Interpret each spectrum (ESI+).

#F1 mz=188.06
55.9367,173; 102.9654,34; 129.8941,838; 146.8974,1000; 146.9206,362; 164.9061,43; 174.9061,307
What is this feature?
Reads as inorganic or metal-containing ion. (p = 0.80). It comes off at 2.7 min.

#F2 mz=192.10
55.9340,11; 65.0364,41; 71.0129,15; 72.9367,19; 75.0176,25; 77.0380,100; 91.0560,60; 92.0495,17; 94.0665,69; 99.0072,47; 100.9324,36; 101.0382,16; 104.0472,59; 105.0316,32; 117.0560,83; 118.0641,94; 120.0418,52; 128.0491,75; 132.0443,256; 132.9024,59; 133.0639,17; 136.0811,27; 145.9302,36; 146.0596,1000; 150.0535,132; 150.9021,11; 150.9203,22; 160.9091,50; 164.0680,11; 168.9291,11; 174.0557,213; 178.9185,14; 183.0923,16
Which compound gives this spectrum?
Reads as inorganic or metal-containing ion. This scan alone may not settle the call. (p = 0.78). It comes off at 2.7 min.

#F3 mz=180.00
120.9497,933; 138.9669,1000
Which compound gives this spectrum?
Reads as inorganic or metal-containing ion. This scan alone may not settle the call. (p = 0.78). It comes off at 2.7 min.

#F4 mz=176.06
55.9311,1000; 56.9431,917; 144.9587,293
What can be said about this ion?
Reads as inorganic or metal-containing ion. This scan alone may not settle the call. (p = 0.78). It comes off at 2.7 min.

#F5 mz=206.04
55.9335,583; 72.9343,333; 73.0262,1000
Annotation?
Reads as inorganic or metal-containing ion. This scan alone may not settle the call. (p = 0.78). It comes off at 2.7 min.

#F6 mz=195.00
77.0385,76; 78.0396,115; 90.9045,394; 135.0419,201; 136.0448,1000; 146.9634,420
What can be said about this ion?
Reads as inorganic or metal-containing ion. This scan alone may not settle the call. (p = 0.78). It comes off at 2.8 min.

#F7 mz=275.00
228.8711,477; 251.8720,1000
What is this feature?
Reads as inorganic or metal-containing ion. This scan alone may not settle the call. (p = 0.78). It comes off at 2.8 min.

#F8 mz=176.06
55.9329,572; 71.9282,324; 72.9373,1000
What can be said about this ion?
Reads as inorganic or metal-containing ion. This scan alone may not settle the call. (p = 0.78). It comes off at 2.8 min.

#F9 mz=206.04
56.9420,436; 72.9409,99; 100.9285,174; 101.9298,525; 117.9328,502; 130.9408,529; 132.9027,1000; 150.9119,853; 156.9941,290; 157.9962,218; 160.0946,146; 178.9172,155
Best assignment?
Reads as inorganic or metal-containing ion. This scan alone may not settle the call. (p = 0.78). It comes off at 2.8 min.

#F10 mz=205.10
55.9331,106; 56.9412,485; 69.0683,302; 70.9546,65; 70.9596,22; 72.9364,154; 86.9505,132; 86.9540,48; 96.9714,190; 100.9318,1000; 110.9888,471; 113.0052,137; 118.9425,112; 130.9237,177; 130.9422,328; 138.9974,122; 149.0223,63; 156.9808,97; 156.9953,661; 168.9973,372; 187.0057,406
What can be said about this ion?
Reads as inorganic or metal-containing ion. This scan alone may not settle the call. (p = 0.78). It comes off at 2.8 min.

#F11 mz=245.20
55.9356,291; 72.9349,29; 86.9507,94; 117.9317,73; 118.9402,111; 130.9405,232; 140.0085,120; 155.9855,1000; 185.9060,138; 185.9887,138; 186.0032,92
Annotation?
Reads as inorganic or metal-containing ion. This scan alone may not settle the call. (p = 0.78). It comes off at 2.8 min.

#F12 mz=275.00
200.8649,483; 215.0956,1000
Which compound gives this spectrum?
Reads as inorganic or metal-containing ion. This scan alone may not settle the call. (p = 0.78). It comes off at 2.8 min.

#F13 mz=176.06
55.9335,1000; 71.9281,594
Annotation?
Reads as inorganic or metal-containing ion. This scan alone may not settle the call. (p = 0.78). It comes off at 2.8 min.

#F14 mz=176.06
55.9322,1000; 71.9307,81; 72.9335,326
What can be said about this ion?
Reads as inorganic or metal-containing ion. This scan alone may not settle the call. (p = 0.78). It comes off at 2.9 min.

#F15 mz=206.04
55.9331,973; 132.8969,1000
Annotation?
Reads as inorganic or metal-containing ion. This scan alone may not settle the call. (p = 0.78). It comes off at 2.9 min.

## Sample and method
Instrument: ABI Sciex 5600 TripleTOF
Run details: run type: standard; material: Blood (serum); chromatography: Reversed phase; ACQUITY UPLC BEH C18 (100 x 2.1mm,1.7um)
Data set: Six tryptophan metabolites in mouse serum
